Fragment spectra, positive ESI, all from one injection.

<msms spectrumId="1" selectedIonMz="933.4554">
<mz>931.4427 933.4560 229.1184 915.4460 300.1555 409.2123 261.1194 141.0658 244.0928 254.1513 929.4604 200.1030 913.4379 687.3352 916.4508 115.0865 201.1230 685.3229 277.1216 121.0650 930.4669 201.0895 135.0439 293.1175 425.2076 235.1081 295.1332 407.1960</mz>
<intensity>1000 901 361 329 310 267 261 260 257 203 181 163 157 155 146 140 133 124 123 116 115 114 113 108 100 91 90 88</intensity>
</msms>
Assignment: Neutral losses: H2O to 915.4460. Low-mass fragments fit 115.0865 C5H11N2O+. Retention 356 s.

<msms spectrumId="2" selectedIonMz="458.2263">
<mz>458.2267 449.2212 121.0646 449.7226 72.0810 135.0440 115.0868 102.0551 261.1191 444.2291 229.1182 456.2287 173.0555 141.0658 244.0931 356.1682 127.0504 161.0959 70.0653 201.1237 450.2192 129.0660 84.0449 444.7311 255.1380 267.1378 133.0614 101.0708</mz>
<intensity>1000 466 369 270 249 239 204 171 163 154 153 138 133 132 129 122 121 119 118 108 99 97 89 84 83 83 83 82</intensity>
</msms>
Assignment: Low-mass fragments fit 115.0868 C5H11N2O+, 102.0551 C4H8NO2+, 101.0708 C4H9N2O+, 84.0449 C4H6NO+, 72.0810 C4H10N+, 70.0653 C4H8N+. Retention 363 s.

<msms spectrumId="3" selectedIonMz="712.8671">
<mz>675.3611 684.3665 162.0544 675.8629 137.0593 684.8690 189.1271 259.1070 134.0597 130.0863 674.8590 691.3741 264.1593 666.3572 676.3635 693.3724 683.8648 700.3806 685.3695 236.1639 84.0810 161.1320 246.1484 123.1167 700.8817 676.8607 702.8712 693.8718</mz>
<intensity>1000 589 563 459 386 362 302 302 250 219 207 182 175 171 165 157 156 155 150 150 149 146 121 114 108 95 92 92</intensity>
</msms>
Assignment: Neutral losses: CO to 684.8690. Low-mass fragments fit 161.1320 C12H17+, 123.1167 C9H15+, 84.0810 C5H10N+. Retention 487 s.

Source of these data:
Species: Corallistidae (sponge)
Study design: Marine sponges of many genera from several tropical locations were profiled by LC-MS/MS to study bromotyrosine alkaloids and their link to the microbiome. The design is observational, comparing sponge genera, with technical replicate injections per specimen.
Extract: dichloromethane-methanol (1:1)
Material: frozen sponge tissue
Setting: Solomon Islands
Method: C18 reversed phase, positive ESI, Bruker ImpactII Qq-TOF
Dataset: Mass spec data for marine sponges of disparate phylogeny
